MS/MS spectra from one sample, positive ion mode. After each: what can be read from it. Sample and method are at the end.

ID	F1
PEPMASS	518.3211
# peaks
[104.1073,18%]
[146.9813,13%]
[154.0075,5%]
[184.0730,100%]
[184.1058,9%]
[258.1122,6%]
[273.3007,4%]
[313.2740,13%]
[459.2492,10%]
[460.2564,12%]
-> Ion formula probably C24H50NNaO7P+. Retention time: 6.2 min.

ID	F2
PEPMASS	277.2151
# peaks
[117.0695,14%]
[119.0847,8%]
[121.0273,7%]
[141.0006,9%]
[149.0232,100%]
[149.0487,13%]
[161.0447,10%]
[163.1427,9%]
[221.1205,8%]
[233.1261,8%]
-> Ion formula probably C18H29O2+. Some main peaks are unassigned, so the spectrum may be mixed. Retention time: 6.5 min.

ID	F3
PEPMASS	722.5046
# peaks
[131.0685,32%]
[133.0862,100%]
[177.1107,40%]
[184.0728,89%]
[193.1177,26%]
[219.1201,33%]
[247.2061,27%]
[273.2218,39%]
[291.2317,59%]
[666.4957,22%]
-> By mass alone: 133.0862 C6H13O3+. Possible markers: 133.0862 (polyethylene glycol unit). Retention time: 6.7 min.

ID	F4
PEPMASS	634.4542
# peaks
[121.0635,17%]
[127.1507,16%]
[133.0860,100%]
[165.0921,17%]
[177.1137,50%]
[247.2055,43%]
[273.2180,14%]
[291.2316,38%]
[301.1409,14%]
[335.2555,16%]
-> The ion is C33H64NO10+. This scan alone may not settle the call. Retention time: 6.7 min.

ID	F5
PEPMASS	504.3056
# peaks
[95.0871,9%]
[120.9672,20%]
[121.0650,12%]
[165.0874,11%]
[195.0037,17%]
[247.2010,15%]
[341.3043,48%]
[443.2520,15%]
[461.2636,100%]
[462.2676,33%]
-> Likely the lipid LPE 18:0 (C23H48NO7P, [M+Na]+). Retention time: 6.8 min.

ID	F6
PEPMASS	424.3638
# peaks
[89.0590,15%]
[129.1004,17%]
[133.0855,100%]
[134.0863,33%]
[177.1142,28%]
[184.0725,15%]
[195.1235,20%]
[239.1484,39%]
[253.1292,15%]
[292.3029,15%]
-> [M+NH4]+ of C22H46O6; probably Laureth-5, CCCCCCCCCCCCOCCOCCOCCOCCOCCO or a near isomer. Retention time: 6.8 min.

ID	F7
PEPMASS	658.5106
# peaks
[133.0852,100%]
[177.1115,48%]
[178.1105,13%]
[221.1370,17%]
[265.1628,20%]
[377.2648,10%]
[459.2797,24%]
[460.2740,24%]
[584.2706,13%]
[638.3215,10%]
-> Ion formula probably C33H72NO11+. Retention time: 7.0 min.

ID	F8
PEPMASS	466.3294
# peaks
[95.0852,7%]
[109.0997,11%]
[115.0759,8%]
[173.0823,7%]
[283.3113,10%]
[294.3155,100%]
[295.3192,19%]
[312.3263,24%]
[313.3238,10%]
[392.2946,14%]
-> Tentatively the lipid LPE O-18:1 (C23H48NO6P, [M+H]+). Retention time: 7.1 min.

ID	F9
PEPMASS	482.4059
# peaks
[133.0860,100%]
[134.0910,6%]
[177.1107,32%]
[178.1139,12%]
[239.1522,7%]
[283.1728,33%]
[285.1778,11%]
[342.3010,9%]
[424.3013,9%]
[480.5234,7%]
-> Ion formula probably C25H56NO7+. The call may need more than this one scan. Retention time: 7.2 min.
Chance of each structure for C25H52O7 [M+NH4]+: CCCCCCCCCCCCCOCCOCCOCCOCCOCCOCCO (0.16); CCCCCCCCCCCC(C)OCCOCCOCCOCCOCCOCCO (in silico) (0.03); not listed (0.81)

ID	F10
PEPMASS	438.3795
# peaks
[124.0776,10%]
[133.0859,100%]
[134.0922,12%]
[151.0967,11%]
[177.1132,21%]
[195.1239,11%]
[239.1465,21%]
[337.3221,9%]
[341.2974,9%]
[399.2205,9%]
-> Ion formula probably C23H52NO6+. The call may need more than this one scan. Retention time: 7.2 min.
Chance of each structure for C23H48O6 [M+NH4]+: 2-[2-[2-[2-(2-tridecoxyethoxy)ethoxy]ethoxy]ethoxy]ethanol, CCCCCCCCCCCCCOCCOCCOCCOCCOCCO (0.15); not listed (0.85)

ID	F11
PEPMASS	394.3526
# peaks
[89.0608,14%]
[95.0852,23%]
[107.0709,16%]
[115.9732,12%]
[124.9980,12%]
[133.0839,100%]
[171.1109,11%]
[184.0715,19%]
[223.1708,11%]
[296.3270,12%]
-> Ion formula probably C21H48NO5+. Some main peaks are unassigned, so the spectrum may be mixed. Retention time: 7.2 min.

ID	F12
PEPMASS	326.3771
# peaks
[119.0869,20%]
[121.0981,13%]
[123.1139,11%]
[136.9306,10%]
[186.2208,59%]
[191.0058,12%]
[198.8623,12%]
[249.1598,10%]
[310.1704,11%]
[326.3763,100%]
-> Tentatively Didecyl-dimethylammonium, CCCCCCCCCC[N+](C)(C)CCCCCCCCCC or a related isomer (C22H48N, [M]+). Retention time: 7.2 min.

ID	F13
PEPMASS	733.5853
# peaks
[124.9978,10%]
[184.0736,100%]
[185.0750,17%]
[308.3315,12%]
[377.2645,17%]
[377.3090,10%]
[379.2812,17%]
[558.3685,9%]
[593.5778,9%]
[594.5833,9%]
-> Ion formula probably C40H82N2O7P+. Retention time: 7.3 min.

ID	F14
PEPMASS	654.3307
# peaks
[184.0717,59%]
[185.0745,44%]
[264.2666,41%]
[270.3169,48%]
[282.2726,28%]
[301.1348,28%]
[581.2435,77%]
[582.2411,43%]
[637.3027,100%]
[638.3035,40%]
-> Losses from the precursor: NH3 to 637.3027. Ion formula probably C33H54NO8P2+. The call may need more than this one scan. Retention time: 7.4 min.

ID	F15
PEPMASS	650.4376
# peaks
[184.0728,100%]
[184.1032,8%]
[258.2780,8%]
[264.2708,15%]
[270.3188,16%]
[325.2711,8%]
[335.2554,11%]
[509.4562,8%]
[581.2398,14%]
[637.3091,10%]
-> Likely the lipid PC 25:1;O (C33H64NO9P, [M+H]+). Retention time: 7.4 min.

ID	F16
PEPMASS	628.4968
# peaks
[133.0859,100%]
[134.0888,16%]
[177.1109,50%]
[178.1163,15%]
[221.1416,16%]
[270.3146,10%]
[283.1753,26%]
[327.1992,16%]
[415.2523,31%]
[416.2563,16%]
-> C32H70NO10+; most likely C32H66O10 as [M+NH4]+. No structure assigned. Retention time: 7.4 min.
Chance of each structure for C32H66O10 [M+NH4]+: CCCCCCCCCCCCCCOCCOCCOCCOCCOCCOCCOCCOCCOCCO (0.45); CC(C)(C)OCCCCCCCCCCCCOCCOCCOCCOCCOCCOCCOCCOCCO (0.03); not listed (0.52)

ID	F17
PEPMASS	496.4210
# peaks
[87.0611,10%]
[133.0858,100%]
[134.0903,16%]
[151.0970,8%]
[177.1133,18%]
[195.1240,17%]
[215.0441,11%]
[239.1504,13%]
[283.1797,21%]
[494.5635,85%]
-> C26H58NO7+; most likely C26H54O7 as [M+NH4]+. No structure assigned. Retention time: 7.5 min.

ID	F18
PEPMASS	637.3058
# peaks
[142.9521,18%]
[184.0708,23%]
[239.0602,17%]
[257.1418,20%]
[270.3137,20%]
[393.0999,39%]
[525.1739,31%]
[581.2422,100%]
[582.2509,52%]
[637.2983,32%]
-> Losses from the precursor: C4H8 to 581.2422. Retention time: 7.6 min.

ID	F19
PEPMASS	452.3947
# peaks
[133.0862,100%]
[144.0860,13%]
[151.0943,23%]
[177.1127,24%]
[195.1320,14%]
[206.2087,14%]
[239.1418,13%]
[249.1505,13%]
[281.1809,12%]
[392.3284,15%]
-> Ion formula probably C24H54NO6+. Retention time: 7.6 min.

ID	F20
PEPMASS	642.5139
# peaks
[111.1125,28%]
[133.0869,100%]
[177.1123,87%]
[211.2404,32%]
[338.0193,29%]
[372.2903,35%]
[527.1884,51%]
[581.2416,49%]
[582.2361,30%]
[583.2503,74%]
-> C33H72NO10+; most likely C33H68O10 as [M+NH4]+. No structure assigned. Some main peaks are unassigned, so the spectrum may be mixed. Retention time: 8.0 min.

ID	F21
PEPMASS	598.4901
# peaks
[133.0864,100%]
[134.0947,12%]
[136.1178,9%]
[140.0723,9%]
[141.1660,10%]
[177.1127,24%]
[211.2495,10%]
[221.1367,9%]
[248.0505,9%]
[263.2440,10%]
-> Ion formula probably C31H68NO9+. Retention time: 8.0 min.
Chance of each structure for C31H64O9 [M+NH4]+: CCCCCCCCCCCCCCCOCCOCCOCCOCCOCCOCCOCCOCCO (0.15); CC(C)(C)OCCCCCCCCCCCCCOCCOCCOCCOCCOCCOCCOCCO (0.07); not listed (0.78)

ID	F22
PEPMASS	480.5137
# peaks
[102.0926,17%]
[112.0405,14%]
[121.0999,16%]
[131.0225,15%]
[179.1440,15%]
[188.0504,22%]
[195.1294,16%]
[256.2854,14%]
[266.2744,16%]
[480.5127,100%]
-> Ion formula probably C32H66NO+. Some main peaks are unassigned, so the spectrum may be mixed. Retention time: 8.2 min.

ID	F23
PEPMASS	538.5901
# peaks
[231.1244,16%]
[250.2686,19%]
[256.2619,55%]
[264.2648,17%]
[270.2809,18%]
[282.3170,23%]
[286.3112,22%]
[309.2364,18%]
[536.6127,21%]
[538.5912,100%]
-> Ion formula probably C36H76NO+. This scan alone may not settle the call. Retention time: 8.6 min.

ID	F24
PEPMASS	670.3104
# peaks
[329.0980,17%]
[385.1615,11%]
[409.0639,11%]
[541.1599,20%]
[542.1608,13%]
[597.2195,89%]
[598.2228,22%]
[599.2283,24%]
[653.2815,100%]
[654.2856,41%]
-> Losses from the precursor: NH3 to 653.2815. Retention time: 8.6 min.

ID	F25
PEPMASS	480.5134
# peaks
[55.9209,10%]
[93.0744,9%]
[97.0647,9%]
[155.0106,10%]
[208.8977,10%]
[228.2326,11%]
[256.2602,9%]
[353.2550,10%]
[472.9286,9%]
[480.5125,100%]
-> Ion formula probably C32H66NO+. Retention time: 8.7 min.

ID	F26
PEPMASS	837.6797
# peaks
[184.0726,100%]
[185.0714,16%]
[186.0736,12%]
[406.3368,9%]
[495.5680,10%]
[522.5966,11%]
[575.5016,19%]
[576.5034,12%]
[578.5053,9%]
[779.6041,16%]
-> Tentatively the lipid SM 44:4;O2 (C49H93N2O6P, [M+H]+). This scan alone may not settle the call. Retention time: 8.7 min.

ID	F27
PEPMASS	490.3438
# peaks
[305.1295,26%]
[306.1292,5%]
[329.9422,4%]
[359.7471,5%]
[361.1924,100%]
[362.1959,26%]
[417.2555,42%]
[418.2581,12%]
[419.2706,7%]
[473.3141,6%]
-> Ion formula probably C29H49NO3P+. Retention time: 8.7 min.
Chance of each structure for C29H45O3P [M+NH4]+: CC(C)(C)c1ccc(OP(C)(=O)Oc2ccc(C(C)(C)C)cc2C(C)(C)C)c(C(C)(C)C)c1 (0.24); bis(2,4-ditert-butylphenyl) methyl phosphite, COP(Oc1ccc(C(C)(C)C)cc1C(C)(C)C)Oc1ccc(C(C)(C)C)cc1C(C)(C)C (0.07); not listed (0.69)

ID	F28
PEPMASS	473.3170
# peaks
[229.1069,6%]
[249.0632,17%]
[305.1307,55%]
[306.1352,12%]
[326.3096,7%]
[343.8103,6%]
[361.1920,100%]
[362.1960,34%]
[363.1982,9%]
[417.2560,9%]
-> Ion formula probably C31H41N2O2+. Another ion of the same compound would help confirm this. Retention time: 8.7 min.

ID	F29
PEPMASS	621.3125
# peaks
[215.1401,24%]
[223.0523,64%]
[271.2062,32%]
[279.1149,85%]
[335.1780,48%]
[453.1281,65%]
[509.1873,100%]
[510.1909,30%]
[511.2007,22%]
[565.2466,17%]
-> Losses from the precursor: C4H8 to 565.2466. Tentatively CC(C)(C)c1ccc(OP2OCC3(CO2)COP(=O)(Oc2ccc(C(C)(C)C)cc2C(C)(C)C)OC3)c(C(C)(C)C)c1 or a related isomer (C33H50O7P2, [M+H]+). Retention time: 8.8 min.
Chance of each structure for C33H50O7P2 [M+H]+: CC(C)(C)c1ccc(OP2OCC3(CO2)COP(=O)(Oc2ccc(C(C)(C)C)cc2C(C)(C)C)OC3)c(C(C)(C)C)c1 (0.25); not listed (0.75)

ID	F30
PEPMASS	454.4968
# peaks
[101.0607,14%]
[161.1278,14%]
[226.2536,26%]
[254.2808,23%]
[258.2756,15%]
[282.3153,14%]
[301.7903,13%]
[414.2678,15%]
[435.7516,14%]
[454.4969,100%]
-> Ion formula probably C30H64NO+. This scan alone may not settle the call. Some main peaks are unassigned, so the spectrum may be mixed. Retention time: 8.8 min.

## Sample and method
Species named by the depositors: Pseudomonas aeruginosa group
Instrument: maXis
Setting: pH 7
Material: sputum culture in artificial CF medium
Dataset: WinCF pH Experiments
Repository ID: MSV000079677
